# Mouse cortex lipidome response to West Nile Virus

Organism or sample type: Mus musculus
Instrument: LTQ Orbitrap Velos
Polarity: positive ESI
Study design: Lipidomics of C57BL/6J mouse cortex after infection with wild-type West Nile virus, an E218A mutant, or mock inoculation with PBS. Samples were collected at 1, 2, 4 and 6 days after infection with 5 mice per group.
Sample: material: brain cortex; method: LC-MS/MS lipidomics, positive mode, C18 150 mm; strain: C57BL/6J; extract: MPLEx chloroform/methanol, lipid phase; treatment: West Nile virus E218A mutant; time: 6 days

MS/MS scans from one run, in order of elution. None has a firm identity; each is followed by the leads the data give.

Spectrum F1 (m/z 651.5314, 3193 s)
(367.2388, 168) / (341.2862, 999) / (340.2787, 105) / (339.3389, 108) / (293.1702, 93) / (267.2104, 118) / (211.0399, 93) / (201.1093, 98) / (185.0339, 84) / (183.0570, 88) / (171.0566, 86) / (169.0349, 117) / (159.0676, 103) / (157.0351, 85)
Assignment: Ion formula C43H71O4+; adduct and structure open. This scan alone may not settle the call.

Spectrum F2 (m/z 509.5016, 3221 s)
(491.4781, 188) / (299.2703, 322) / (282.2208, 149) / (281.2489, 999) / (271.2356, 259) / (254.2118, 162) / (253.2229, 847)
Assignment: Ion formula C32H65N2O2+; adduct and structure open. This scan alone may not settle the call.

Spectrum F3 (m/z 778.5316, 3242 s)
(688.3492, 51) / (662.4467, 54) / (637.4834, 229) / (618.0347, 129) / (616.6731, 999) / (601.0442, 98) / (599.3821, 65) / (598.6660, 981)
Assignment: Ion formula C44H77NO8P+; adduct and structure open. This scan alone may not settle the call. Some main peaks are unassigned, so the spectrum may be mixed.

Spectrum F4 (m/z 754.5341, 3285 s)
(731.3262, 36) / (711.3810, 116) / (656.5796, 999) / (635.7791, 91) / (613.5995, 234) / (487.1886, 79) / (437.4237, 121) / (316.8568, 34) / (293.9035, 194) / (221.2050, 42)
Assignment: Ion formula C42H77NO8P+; adduct and structure open. This scan alone may not settle the call. Some main peaks are unassigned, so the spectrum may be mixed.

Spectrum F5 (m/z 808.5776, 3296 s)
(749.5409, 594) "C42H79NaO7P+ (loss of C2H5NO)" / (646.6658, 437) / (630.6324, 76) / (628.6392, 999) "C43H82NO+ (loss of CH2NaO7P)" / (625.5568, 114) "C42H73O3+ (loss of C2H11NNaO5P)" / (616.5398, 75)
Assignment: A weak lead: PC 36:2, C44H84NO8P, [M+Na]+. This scan alone may not settle the call.

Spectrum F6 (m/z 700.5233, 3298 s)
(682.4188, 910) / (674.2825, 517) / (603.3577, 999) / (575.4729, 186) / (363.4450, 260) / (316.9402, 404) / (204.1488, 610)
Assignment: Ion formula C39H75NO7P+; adduct and structure open. This scan alone may not settle the call.

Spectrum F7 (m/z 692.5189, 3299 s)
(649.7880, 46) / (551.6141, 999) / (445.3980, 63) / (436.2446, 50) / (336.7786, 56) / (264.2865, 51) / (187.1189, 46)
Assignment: Ion formula probably C37H75NO8P+.

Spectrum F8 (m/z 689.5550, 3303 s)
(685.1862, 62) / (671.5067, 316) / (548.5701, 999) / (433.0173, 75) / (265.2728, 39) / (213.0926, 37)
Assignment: Ion formula C38H78N2O6P+; adduct and structure open. This scan alone may not settle the call.

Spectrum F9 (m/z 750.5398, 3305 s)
(732.5520, 191) / (609.6042, 37) / (390.2684, 999) / (387.2264, 84) / (364.2482, 182) "C21H34NO4+" / (361.2427, 232) / (184.0607, 36)
Assignment: Ion formula probably C43H77NO7P+. Class: Glycerophospholipids.

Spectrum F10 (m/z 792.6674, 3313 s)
(630.6556, 442) "C43H84NO+ (loss of C5H6O6)" / (614.7263, 161) / (613.2419, 30) / (612.6283, 999) "C39H82NO3+ (loss of C9H8O4)" / (264.2331, 418)
Assignment: Ion formula probably C48H90NO7+.

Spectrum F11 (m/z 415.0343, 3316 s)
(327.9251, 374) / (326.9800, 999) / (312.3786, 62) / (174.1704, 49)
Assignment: Likely inorganic or metal-containing ion.

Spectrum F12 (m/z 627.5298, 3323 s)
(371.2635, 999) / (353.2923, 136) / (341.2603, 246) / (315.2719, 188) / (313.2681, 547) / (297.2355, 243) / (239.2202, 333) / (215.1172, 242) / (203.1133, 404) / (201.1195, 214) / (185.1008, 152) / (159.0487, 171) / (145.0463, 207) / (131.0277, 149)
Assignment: Ion formula C41H71O4+; adduct and structure open. This scan alone may not settle the call. Some main peaks are unassigned, so the spectrum may be mixed.

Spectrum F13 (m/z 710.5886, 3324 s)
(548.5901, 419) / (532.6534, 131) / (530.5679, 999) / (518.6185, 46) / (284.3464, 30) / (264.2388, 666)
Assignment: Ion formula probably C42H80NO7+. This scan alone may not settle the call.

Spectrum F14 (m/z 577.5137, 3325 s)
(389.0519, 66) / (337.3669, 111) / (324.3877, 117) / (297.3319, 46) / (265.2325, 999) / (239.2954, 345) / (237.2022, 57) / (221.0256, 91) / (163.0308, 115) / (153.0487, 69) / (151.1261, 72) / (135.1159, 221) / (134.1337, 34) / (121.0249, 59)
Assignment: Ion formula C37H69O4+; adduct and structure open. This scan alone may not settle the call.

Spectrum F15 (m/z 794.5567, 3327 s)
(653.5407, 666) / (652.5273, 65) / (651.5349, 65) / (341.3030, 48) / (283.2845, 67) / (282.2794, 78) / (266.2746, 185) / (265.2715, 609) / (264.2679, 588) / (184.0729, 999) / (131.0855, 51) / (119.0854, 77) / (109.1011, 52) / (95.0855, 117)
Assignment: Ion formula probably C45H79NO8P+. The selected precursor is its M+2 isotope peak.
